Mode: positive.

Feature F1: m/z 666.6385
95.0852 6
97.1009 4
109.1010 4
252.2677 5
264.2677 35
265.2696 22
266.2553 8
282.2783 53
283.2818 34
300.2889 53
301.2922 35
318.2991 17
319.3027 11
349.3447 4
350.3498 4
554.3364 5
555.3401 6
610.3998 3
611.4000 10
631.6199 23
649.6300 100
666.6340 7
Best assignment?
Ion formula C42H84NO4+; adduct and structure open. Elutes at 3657 s.

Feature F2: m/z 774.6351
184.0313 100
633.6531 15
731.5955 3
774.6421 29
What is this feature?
Likely the lipid PC O-36:1 (C44H88NO7P, [M+H]+). This scan alone may not settle the call. Elutes at 3667 s.
Assigned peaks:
  633.6531 C43H85O2+ (CH4NO5P lost)
  774.6421 C44H89NO7P+ (precursor)

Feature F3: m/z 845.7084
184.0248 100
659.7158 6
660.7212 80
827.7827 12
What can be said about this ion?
Best ion formula, uncertain: C48H98N2O7P+. This scan alone may not settle the call. Elutes at 3671 s.
Assigned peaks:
  659.7158 C45H91N2+ (C3H7O7P lost)

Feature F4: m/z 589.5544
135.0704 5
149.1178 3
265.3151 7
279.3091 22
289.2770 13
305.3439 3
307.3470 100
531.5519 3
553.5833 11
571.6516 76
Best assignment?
Ion formula C39H73O3+; adduct and structure open. This scan alone may not settle the call. Much of the strong signal is not assigned to this ion. Elutes at 3672 s.

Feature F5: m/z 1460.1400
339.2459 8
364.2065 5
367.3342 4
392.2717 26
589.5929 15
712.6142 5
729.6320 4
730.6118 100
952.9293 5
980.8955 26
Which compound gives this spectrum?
Best ion formula, uncertain: C82H161N2O14P2+. This ion alone may not settle the call. Much of the strong signal is not assigned to this ion. Elutes at 3673 s.

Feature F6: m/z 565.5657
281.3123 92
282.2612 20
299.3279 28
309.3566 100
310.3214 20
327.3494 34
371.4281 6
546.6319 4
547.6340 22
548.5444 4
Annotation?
Ion formula C36H73N2O2+; adduct and structure open. This scan alone may not settle the call. Much of the strong signal is not assigned to this ion. Elutes at 3676 s.

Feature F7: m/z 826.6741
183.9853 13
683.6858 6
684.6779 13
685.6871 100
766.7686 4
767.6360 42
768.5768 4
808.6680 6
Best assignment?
A weak lead: HexCer 42:1;O4, C48H93NO10, [M+H-H2O]+. Elutes at 3685 s.
Assigned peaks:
  684.6779 C47H88O2+•
  685.6871 C47H89O2+ (CH3NO7 lost)
  767.6360 C46H87O8+ (C2H5NO lost)
  808.6680 C48H90NO8+ (H2O lost)

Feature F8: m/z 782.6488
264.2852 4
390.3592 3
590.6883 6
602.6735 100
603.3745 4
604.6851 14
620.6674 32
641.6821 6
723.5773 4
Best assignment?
Ion C46H88NO8+, likely [M+H]+ of C46H87NO8; structure open. Likely class: Sphingolipids. This scan alone may not settle the call. Elutes at 3686 s.
Assigned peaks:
  620.6674 C42H86NO+ (C4H2O7 lost)

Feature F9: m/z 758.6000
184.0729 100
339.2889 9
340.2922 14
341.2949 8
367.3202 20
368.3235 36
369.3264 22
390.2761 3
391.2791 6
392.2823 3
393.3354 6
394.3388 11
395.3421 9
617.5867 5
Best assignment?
Best ion formula, uncertain: C43H85NO7P+. This scan alone may not settle the call. Elutes at 3687 s.
Assigned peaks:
  184.0729 C5H15NO4P+
  339.2889 C21H39O3+
  367.3202 C23H43O3+
  393.3354 C25H45O3+
  617.5867 C41H77O3+ (C2H8NO4P lost)

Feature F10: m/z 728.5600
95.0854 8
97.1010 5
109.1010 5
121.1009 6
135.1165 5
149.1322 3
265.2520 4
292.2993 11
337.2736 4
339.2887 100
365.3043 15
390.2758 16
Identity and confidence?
Best ion formula, uncertain: C41H79NO7P+. Likely class: Glycerophospholipids. Elutes at 3692 s.
Assigned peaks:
  95.0854 C7H11+
  97.1010 C7H13+
  109.1010 C8H13+
  121.1009 C9H13+
  135.1165 C10H15+
  265.2520 C18H33O+
  292.2993 C20H38N+
  339.2887 C21H39O3+
  365.3043 C23H41O3+
  390.2758 C20H41NO4P+

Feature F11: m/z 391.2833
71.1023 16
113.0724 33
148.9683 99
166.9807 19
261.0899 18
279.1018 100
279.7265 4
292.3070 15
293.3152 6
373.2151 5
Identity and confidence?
Best ion formula, uncertain: C24H39O4+. This scan alone may not settle the call. Much of the strong signal is not assigned to this ion. Elutes at 3696 s.

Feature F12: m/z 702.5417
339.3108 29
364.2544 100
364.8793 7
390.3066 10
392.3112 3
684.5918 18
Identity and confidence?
Best ion formula, uncertain: C39H77NO7P+. Elutes at 3699 s.

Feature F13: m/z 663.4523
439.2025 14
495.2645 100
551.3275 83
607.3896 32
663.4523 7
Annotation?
Likely Tris(2,4-di-tert-butylphenyl)phosphate, CC(C)(C)c1ccc(OP(=O)(Oc2ccc(C(C)(C)C)cc2C(C)(C)C)Oc2ccc(C(C)(C)C)cc2C(C)(C)C)c(C(C)(C)C)c1 (C42H63O4P, [M+H]+). Likely class: Organic phosphoric acids and derivatives. Elutes at 3700 s.
Assigned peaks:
  439.2025 C26H32O4P+
  495.2645 C30H40O4P+ (C12H24 lost)
  551.3275 C34H48O4P+ (C8H16 lost)
  607.3896 C38H56O4P+ (C4H8 lost)
  663.4523 C42H64O4P+ (precursor)
Possible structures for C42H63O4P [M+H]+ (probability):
  Tris(2,4-di-tert-butylphenyl)phosphate, CC(C)(C)c1ccc(OP(=O)(Oc2ccc(C(C)(C)C)cc2C(C)(C)C)Oc2ccc(C(C)(C)C)cc2C(C)(C)C)c(C(C)(C)C)c1 (80%)
  tris(3,5-ditert-butylphenyl) phosphate, CC(C)(C)c1cc(OP(=O)(Oc2cc(C(C)(C)C)cc(C(C)(C)C)c2)Oc2cc(C(C)(C)C)cc(C(C)(C)C)c2)cc(C(C)(C)C)c1 (4%)
  other (16%)

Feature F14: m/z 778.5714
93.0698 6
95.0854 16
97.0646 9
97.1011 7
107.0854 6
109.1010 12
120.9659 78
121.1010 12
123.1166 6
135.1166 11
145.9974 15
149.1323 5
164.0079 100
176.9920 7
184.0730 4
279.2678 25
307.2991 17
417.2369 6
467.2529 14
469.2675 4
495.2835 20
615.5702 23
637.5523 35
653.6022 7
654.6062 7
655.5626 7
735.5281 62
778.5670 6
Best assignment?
Ion C43H82NNaO7P+, likely [M+Na]+ of C43H82NO7P; structure open. Likely class: Glycerophospholipids. Elutes at 3703 s.
Assigned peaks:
  93.0698 C7H9+
  95.0854 C7H11+
  97.0646 C6H9O+
  97.1011 C7H13+
  107.0854 C8H11+
  109.1010 C8H13+
  121.1010 C9H13+
  123.1166 C9H15+
  135.1166 C10H15+
  145.9974 C2H6NNaO3P+
  149.1323 C11H17+
  164.0079 C2H8NNaO4P+
  176.9920 C3H7NaO5P+
  279.2678 C19H35O+
  307.2991 C21H39O+
  467.2529 C23H41NaO6P+
  469.2675 C23H43NaO6P+
  495.2835 C25H45NaO6P+
  655.5626 C41H76NaO4+ (C2H6NO3P lost)
  735.5281 C41H77NaO7P+ (C2H5N lost)
  778.5670 C43H82NNaO7P+ (precursor)

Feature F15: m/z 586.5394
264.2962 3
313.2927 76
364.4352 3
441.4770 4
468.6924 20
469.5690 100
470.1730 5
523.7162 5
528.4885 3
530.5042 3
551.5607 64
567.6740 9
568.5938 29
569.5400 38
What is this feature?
Best ion formula, uncertain: C35H72NO5+. This scan alone may not settle the call. Much of the strong signal is not assigned to this ion. Elutes at 3708 s.

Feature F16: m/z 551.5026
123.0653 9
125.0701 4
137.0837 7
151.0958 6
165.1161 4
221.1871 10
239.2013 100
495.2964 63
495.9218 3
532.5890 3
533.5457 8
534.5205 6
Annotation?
Ion formula C35H67O4+; adduct and structure open. Likely class: Glycerolipids. This scan alone may not settle the call. Elutes at 3709 s.
Assigned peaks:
  123.0653 C4H11O4+
  151.0958 C6H15O4+
  239.2013 C15H27O2+

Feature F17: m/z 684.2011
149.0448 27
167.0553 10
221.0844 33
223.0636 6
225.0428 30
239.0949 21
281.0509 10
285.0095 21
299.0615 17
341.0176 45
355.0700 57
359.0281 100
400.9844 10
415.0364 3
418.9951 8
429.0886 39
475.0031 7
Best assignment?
Likely siloxane background ion. Elutes at 3712 s.

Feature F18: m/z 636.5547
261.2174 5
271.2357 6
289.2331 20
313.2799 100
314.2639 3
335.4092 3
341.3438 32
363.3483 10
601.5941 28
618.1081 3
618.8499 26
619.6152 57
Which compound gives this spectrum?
Best ion formula, uncertain: C39H74NO5+. This scan alone may not settle the call. Much of the strong signal is not assigned to this ion. Elutes at 3713 s.

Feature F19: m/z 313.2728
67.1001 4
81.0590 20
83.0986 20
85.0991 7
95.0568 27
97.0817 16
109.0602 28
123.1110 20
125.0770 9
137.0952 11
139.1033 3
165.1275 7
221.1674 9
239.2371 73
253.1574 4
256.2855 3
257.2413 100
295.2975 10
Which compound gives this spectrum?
Best ion formula, uncertain: C19H37O3+. Much of the strong signal is not assigned to this ion. Elutes at 3714 s.

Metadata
Organism: Homo sapiens
MS platform: LTQ Orbitrap Velos
Sample metadata: treatment: mock infection; time: 36 h; method: lipidomics, positive mode, LTQ Orbitrap Velos, HSS T3 column; material: primary human airway epithelial cells; extract: MPLEx chloroform/methanol, organic phase
Project: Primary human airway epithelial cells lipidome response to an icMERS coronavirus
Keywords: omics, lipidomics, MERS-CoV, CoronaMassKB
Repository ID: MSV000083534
